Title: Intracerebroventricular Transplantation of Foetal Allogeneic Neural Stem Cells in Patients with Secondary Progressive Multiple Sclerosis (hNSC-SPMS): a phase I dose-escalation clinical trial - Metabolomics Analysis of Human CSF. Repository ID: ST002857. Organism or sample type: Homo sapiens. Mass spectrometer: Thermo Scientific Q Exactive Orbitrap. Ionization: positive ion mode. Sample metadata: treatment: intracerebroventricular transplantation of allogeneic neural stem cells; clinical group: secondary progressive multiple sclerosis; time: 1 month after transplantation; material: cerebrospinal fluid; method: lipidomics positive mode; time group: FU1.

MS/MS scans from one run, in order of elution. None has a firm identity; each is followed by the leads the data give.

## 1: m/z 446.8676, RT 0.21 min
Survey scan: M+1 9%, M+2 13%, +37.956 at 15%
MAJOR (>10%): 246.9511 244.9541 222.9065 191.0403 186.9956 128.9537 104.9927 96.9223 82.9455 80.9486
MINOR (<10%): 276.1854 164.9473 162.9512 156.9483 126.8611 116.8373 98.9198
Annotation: Likely inorganic or metal-containing ion.

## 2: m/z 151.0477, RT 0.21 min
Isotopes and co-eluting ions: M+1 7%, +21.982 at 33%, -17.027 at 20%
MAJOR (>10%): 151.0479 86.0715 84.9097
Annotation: Ion formula probably C5H8N2NaO2+. Another ion of the same compound would help confirm this.

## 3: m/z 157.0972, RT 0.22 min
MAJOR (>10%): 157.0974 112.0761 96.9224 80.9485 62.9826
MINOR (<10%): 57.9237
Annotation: Ion formula C7H13N2O2+; adduct and structure open. A better scan would help confirm this. Much of the strong signal is not assigned to this ion. The spectrum may be mixed.

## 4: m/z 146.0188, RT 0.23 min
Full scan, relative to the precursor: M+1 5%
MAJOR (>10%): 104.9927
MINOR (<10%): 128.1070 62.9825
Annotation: Reads as salt cluster ion (C4H6NO2Na2+).

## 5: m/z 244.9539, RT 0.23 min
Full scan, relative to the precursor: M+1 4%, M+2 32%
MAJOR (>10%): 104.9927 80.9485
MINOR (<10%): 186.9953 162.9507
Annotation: Likely inorganic or metal-containing ion.

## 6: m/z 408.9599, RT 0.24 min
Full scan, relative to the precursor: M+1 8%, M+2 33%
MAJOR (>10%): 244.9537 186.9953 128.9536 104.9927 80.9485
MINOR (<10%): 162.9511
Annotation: Reads as salt cluster ion (C8H12O8ClNa6+).

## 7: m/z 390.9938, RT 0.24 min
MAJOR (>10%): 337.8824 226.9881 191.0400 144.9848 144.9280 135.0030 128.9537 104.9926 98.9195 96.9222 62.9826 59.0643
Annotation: Likely inorganic or metal-containing ion. The spectrum may be mixed.

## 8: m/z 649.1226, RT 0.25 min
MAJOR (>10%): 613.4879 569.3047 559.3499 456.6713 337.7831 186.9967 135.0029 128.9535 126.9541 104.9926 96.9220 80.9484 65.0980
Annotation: Likely inorganic or metal-containing ion. A better scan would help confirm this. The spectrum may be mixed.

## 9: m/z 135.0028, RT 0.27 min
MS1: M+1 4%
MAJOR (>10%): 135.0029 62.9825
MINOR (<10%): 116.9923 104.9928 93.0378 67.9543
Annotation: Neutral losses: H2O to 116.9923, CH2O to 104.9928. No confident formula. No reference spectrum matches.

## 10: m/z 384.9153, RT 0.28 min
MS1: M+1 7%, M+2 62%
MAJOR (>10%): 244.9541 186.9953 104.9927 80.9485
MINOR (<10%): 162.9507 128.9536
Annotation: Reads as salt cluster ion (C6H9O6Cl2Na6+).

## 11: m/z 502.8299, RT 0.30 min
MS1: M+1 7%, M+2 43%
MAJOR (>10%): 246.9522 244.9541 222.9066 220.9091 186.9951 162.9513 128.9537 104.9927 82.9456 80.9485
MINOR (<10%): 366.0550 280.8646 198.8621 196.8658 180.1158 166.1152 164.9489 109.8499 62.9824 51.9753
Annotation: Likely inorganic or metal-containing ion.

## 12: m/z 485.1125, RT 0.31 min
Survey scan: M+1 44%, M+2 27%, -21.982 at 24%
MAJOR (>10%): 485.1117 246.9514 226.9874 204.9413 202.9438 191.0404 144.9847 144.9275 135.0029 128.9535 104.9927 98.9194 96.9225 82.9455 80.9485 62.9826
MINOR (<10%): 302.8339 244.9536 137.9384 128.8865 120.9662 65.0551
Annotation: Ion formula probably C23H21F3N2NaO3S+. Another ion of the same compound would help confirm this.

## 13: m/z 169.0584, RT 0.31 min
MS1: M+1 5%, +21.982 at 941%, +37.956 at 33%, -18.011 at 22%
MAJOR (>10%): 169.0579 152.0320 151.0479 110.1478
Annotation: Tentatively Glutamine, NC(=O)CCC(N)C(=O)O or a related isomer (C5H10N2O3, [M+Na]+).
Candidates for C5H10N2O3 [M+Na]+, with the chance of each: Glutamine, NC(=O)CCC(N)C(=O)O 0.48; Isoglutamine, NC(=O)C(N)CCC(=O)O 0.04; not listed 0.48
Fragment ions: 169.0579: C5H10N2NaO3+ (precursor); 152.0320: C5H7NNaO3+ (NH3 lost); 151.0479: C5H8N2NaO2+ (H2O lost)

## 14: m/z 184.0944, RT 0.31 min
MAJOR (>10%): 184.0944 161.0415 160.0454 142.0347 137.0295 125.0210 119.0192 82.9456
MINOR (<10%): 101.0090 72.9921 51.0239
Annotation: Likely Carnitine, C[N+](C)(C)CC(O)CC(=O)O (C7H15NO3, [M+Na]+). Much of the strong signal is not assigned to this ion. The spectrum may be mixed.

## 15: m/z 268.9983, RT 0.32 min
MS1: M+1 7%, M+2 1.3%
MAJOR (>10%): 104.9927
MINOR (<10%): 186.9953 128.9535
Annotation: Reads as salt cluster ion (C6H9O6Na4+).

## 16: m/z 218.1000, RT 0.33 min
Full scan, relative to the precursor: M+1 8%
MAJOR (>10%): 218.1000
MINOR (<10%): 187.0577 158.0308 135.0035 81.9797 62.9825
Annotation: Likely meglumine, CNCC(O)C(O)C(O)C(O)CO (C7H17NO5, [M+Na]+).

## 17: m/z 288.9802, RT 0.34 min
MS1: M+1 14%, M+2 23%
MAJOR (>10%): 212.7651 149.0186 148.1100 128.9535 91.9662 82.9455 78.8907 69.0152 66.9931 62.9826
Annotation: Likely inorganic or metal-containing ion.

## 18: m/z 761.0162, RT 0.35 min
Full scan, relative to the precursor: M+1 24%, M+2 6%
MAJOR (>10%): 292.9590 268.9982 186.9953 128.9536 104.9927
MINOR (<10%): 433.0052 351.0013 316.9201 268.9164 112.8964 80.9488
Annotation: Reads as salt cluster ion (C18H27O18Na10+).

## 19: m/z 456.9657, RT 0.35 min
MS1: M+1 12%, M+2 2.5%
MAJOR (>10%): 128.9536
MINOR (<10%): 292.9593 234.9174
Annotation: Likely inorganic or metal-containing ion.

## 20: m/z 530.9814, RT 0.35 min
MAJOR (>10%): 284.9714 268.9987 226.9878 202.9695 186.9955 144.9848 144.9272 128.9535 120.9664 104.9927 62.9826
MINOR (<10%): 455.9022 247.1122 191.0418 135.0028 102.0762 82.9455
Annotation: Likely inorganic or metal-containing ion. The spectrum may be mixed.

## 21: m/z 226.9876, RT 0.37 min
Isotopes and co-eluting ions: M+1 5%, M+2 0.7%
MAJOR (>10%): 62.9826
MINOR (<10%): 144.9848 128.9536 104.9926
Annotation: Reads as salt cluster ion (C4H7O5Na4+).

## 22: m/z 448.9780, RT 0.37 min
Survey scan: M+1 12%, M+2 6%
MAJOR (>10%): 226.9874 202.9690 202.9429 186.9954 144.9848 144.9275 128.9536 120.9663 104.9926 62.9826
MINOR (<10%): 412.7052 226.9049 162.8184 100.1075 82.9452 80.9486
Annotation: Likely inorganic or metal-containing ion.
